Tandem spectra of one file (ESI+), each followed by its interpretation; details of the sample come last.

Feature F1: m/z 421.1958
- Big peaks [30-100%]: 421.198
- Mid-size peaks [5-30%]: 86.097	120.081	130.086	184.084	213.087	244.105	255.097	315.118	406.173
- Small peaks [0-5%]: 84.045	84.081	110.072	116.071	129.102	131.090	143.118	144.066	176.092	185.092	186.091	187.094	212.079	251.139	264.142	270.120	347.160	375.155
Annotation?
Neutral losses: C2H6O to 375.155. Low-mass fragments fit 144.066 C6H10NO3+, 143.118 C7H15N2O+, 130.086 C6H12NO2+, 129.102 C6H13N2O+, 116.071 C5H10NO2+, 110.072 C5H8N3+, 86.097 C5H12N+, 84.081 C5H10N+, 84.045 C4H6NO+. RT 4.4 min.

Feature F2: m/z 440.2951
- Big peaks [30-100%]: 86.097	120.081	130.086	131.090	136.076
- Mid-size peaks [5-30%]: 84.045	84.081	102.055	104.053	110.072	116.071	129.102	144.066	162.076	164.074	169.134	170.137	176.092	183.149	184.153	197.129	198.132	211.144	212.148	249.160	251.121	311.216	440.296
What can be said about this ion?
Likely formula C22H38N4O5 ([M+H]+, ion C22H39N4O5+). The selected precursor is its M+1 isotope peak. Confidence 0.83. RT 4.9 min.

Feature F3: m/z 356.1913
- Big peaks [30-100%]: 86.097	117.055 [C5H9O3+]	130.086
- Mid-size peaks [5-30%]: 199.180
- Small peaks [0-5%]: 161.081	227.175	243.170
What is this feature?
Ion formula probably C14H30NO9+. Confidence 0.59. RT 4.7 min.

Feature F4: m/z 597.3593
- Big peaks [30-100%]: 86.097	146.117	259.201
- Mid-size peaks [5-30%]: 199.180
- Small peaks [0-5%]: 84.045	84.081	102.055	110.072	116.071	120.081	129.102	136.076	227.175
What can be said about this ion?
Tentative formulas, best first: C27H53N2O12+, score 0.33. Low-mass fragments fit 146.117 C7H16NO2+, 86.097 C5H12N+. RT 4.7 min.

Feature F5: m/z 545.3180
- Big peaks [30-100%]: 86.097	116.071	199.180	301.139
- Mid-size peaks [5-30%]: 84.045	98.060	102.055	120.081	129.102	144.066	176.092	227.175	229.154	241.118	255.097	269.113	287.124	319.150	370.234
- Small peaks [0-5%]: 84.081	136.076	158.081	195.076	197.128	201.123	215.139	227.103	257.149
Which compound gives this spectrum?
Tentative formulas, best first: C25H45N4O9+, score 0.25. Low-mass fragments fit 144.066 C6H10NO3+, 129.102 C6H13N2O+, 116.071 C5H10NO2+, 102.055 C4H8NO2+, 98.060 C5H8NO+, 86.097 C5H12N+, 84.045 C4H6NO+. RT 5.1 min.

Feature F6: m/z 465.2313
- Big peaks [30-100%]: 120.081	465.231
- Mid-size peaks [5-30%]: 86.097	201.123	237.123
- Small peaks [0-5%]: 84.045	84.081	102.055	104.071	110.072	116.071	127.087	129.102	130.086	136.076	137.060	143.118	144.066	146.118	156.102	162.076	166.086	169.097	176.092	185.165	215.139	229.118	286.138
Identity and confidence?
Low-mass fragments fit 156.102 C8H14NO2+, 136.076 C8H10NO+, 130.086 C6H12NO2+, 129.102 C6H13N2O+, 116.071 C5H10NO2+, 110.072 C5H8N3+, 102.055 C4H8NO2+, 86.097 C5H12N+, 84.081 C5H10N+, 84.045 C4H6NO+. RT 4.5 min.

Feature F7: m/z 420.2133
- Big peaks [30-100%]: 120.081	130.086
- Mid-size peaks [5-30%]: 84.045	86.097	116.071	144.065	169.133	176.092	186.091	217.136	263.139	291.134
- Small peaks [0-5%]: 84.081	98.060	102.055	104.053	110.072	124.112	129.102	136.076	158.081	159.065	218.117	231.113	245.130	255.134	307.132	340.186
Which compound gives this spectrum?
Tentative formulas, best first: C21H30N3O6+, score 0.12. Low-mass fragments fit 169.133 C9H17N2O+, 144.065 C6H10NO3+, 130.086 C6H12NO2+, 116.071 C5H10NO2+, 86.097 C5H12N+, 84.045 C4H6NO+. RT 4.4 min.

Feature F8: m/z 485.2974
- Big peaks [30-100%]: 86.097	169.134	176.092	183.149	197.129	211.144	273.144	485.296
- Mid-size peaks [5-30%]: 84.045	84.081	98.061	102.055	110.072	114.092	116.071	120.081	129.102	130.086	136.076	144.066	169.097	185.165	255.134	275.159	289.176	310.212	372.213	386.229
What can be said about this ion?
Low-mass fragments fit 169.134 C9H17N2O+, 169.097 C8H13N2O2+, 144.066 C6H10NO3+, 136.076 C8H10NO+, 130.086 C6H12NO2+, 129.102 C6H13N2O+, 116.071 C5H10NO2+, 114.092 C6H12NO+, 110.072 C5H8N3+, 102.055 C4H8NO2+, 98.061 C5H8NO+, 86.097 C5H12N+, 84.081 C5H10N+, 84.045 C4H6NO+. RT 4.5 min.

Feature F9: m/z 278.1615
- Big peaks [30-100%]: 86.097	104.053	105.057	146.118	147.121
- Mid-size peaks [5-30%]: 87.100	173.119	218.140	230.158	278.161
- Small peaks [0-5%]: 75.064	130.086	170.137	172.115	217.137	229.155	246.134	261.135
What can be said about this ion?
Likely formula C12H24N2O3S ([M+H]+, ion C12H25N2O3S+). The selected precursor is its M+1 isotope peak. Confidence 0.85. RT 4.4 min.

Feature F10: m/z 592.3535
- Big peaks [30-100%]: 86.097 [C5H12N+]	89.060 [C4H9O2+]	117.055 [C5H9O3+]
- Mid-size peaks [5-30%]: 84.045 [C4H6NO+]	84.081 [C5H10N+]	87.045 [C4H7O2+]	116.071 [C5H10NO2+]	120.081	129.102	133.086 [C6H13O3+]	136.076 [C8H10NO+]	161.081 [C7H13O4+]	177.112 [C8H17O4+]	180.102 [C10H14NO2+]	592.348 [precursor]
- Small peaks [0-5%]: 102.055 [C4H8NO2+]	110.072	130.086 [C6H12NO2+]	144.066	146.118	169.134	176.092	197.129	199.108	199.181	215.139	227.102	227.175
Which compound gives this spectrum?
Ion formula probably C25H54NO14+. Likely class: Carboxylic acids and derivatives. Confidence 0.84. RT 5.0 min.
Candidates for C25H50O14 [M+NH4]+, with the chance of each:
- O=C(O)CCOCCOCCOCCOCCOCCOCCOCCOCCOCCOCCOCCO (0.10)
- COC(=O)COCCOCCOCCOCCOCCOCCOCCOCCOCCOCCOCCO (0.03)
- not listed (0.87)

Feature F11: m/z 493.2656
- Big peaks [30-100%]: 86.097 [C5H12N+]	120.081	233.113 [C9H17N2O5+]	233.165 [C14H21N2O+]
- Mid-size peaks [5-30%]: 84.045 [C4H6NO+]	84.081 [C5H10N+]	102.055 [C4H8NO2+]	116.071 [C5H10NO2+]	129.102 [C6H13N2O+]	136.076 [C8H10NO+]	141.066 [C6H9N2O2+]	144.065 [C6H10NO3+]	173.092 [C7H13N2O3+]	176.092 [C7H14NO4+]	180.102 [C10H14NO2+]	184.060 [C8H10NO4+]	186.091 [C12H12NO+]	199.181 [C11H23N2O+]	201.087 [C8H13N2O4+]	201.123 [C9H17N2O3+]	229.155 [C11H21N2O3+]	237.123 [C12H17N2O3+]	261.160 [C15H21N2O2+]	263.139 [C14H19N2O3+]	291.134 [C15H19N2O4+]
- Small peaks [0-5%]: 196.097 [C10H14NO3+]	203.139 [C9H19N2O3+]	257.149 [C12H21N2O4+]
Annotation?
Likely formula C24H36N4O7 ([M+H]+, ion C24H37N4O7+). A better scan would help confirm this. Confidence 0.88. RT 5.1 min.

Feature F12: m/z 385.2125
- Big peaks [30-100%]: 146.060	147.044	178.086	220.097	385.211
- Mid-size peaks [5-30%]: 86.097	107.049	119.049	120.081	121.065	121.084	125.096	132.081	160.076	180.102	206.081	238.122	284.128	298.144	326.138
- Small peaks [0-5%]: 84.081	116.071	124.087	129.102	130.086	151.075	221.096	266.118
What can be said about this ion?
Tentative formulas, best first: C22H29N2O4+, score 0.51. The first would be C22H28N2O4 as [M+H]+. Under C22H29N2O4+: fragments: 326.138 C19H20NO4+, 298.144 C18H20NO3+, 284.128 C17H18NO3+, 238.122 C16H16NO+, 221.096 C16H13O+, 220.097 C12H14NO3+, 206.081 C11H12NO3+, 180.102 C10H14NO2+, 178.086 C10H12NO2+, 160.076 C10H10NO+, 151.075 C9H11O2+, 147.044 C9H7O2+, 146.060 C9H8NO+, 132.081 C9H10N+, 125.096 C8H13O+, 121.065 C8H9O+, 119.049 C8H7O+, 107.049 C7H7O+, 86.097 C5H12N+. RT 4.9 min.

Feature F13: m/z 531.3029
- Big peaks [30-100%]: 86.097 [C5H12N+]	116.071 [C5H10NO2+]	176.092 [C7H14NO4+]
- Mid-size peaks [5-30%]: 84.045 [C4H6NO+]	84.081 [C5H10N+]	87.100	98.060 [C5H8NO+]	102.055 [C4H8NO2+]	120.081	129.102 [C6H13N2O+]	144.066 [C6H10NO3+]	162.076 [C6H12NO4+]	180.102 [C10H14NO2+]	183.113 [C9H15N2O2+]	197.128 [C10H17N2O2+]	199.180 [C11H23N2O+]	211.144 [C11H19N2O2+]	215.139 [C10H19N2O3+]	227.175 [C12H23N2O2+]	229.155 [C11H21N2O3+]	239.139 [C12H19N2O3+]	243.133	257.149	273.108	275.160	287.123 [C12H19N2O6+]	289.176 [C13H25N2O5+]	305.134 [C12H21N2O7+]
Identity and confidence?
Ion formula probably C24H43N4O9+. Confidence 0.71. RT 4.9 min.

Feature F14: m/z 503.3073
- Big peaks [30-100%]: 86.097 [C5H12N+]	176.092 [C7H14NO4+]	289.176 [C13H25N2O5+]
- Mid-size peaks [5-30%]: 84.045 [C4H6NO+]	84.081 [C5H10N+]	102.055 [C4H8NO2+]	116.071 [C5H10NO2+]	120.081	129.102 [C6H13N2O+]	130.086 [C6H12NO2+]	136.076 [C8H10NO+]	142.123 [C8H16NO+]	144.066 [C6H10NO3+]	158.081 [C7H12NO3+]	187.144 [C9H19N2O2+]	197.129 [C10H17N2O2+]	215.139 [C10H19N2O3+]	310.212 [C16H28N3O3+]
- Small peaks [0-5%]: 104.053	110.072	146.118	159.065	169.133	180.102	229.155	243.134	257.149	261.125
Annotation?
Ion formula probably C23H43N4O8+. Another ion of the same compound would help confirm this. Confidence 0.77. RT 5.0 min.

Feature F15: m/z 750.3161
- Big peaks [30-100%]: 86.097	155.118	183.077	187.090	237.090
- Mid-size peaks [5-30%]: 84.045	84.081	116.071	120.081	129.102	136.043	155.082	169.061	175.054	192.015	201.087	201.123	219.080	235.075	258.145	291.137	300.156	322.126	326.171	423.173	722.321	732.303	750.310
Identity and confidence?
Tentative formulas, best first: C38H48N5O9S+, score 0.20. Low-mass fragments fit 169.061 C7H9N2O3+, 155.118 C8H15N2O+, 155.082 C7H11N2O2+, 129.102 C6H13N2O+, 116.071 C5H10NO2+, 86.097 C5H12N+, 84.081 C5H10N+, 84.045 C4H6NO+. RT 4.6 min.

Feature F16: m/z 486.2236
- Big peaks [30-100%]: 86.097 [C5H12N+]	116.071 [C5H10NO2+]	120.081	136.076 [C8H10NO+]	144.066 [C6H10NO3+]	176.092 [C7H14NO4+]	283.144 [C17H19N2O2+]
- Mid-size peaks [5-30%]: 84.045 [C4H6NO+]	84.081 [C5H10N+]	102.055 [C4H8NO2+]	110.072 [C5H8N3+]	129.102 [C6H13N2O+]	130.086 [C6H12NO2+]	143.118 [C7H15N2O+]	158.081 [C7H12NO3+]	162.076 [C6H12NO4+]	171.113 [C8H15N2O2+]	183.149 [C10H19N2O+]	185.128 [C9H17N2O2+]	185.165 [C10H21N2O+]	199.181 [C11H23N2O+]	211.144 [C11H19N2O2+]	215.139 [C10H19N2O3+]	227.176 [C12H23N2O2+]	229.155 [C11H21N2O3+]	242.149 [C11H20N3O3+]	284.196	339.155 [C16H23N2O6+]
Identity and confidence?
Ion formula probably C25H32N3O7+. Confidence 0.58. RT 4.8 min.

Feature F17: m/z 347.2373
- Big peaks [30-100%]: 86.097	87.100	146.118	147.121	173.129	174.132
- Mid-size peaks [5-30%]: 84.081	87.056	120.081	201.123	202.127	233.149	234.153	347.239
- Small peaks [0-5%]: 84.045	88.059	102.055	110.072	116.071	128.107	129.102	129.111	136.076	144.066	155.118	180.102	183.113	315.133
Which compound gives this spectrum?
Low-mass fragments fit 173.129 C8H17N2O2+, 146.118 C7H16NO2+, 87.056 C3H7N2O+, 86.097 C5H12N+, 84.081 C5H10N+. RT 4.9 min.

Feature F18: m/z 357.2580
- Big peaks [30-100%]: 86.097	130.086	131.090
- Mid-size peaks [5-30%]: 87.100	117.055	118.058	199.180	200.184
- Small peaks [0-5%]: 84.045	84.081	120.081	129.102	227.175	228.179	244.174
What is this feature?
Likely formula C18H33N3O4 ([M+H]+, ion C18H34N3O4+). The selected precursor is its M+1 isotope peak. Confidence 0.87. RT 4.7 min.

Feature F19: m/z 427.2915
- Big peaks [30-100%]: 86.097 [C5H12N+]	130.086 [C6H12NO2+]	199.180 [C11H23N2O+]	201.123 [C9H17N2O3+]
- Mid-size peaks [5-30%]: 120.081	227.175 [C12H23N2O2+]	298.212 [C15H28N3O3+]
- Small peaks [0-5%]: 84.045	84.081 [C5H10N+]	102.055	110.072	116.071 [C5H10NO2+]	129.102	136.076	144.065	157.133	169.133	176.092	185.165	215.139	229.155
What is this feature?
Ion formula probably C21H39N4O5+. Confidence 0.59. RT 4.3 min.

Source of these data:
Species named by the depositors: Lingulodinium
Mass spectrometer: Q Exactive
Preparation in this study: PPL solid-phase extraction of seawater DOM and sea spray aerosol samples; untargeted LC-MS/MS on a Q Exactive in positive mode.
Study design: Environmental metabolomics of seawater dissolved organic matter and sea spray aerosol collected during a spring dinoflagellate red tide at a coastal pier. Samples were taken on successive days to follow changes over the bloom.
This injection: material: seawater dissolved organic matter (PPL extracted); method: positive mode; setting: coastal pier, red tide bloom
Data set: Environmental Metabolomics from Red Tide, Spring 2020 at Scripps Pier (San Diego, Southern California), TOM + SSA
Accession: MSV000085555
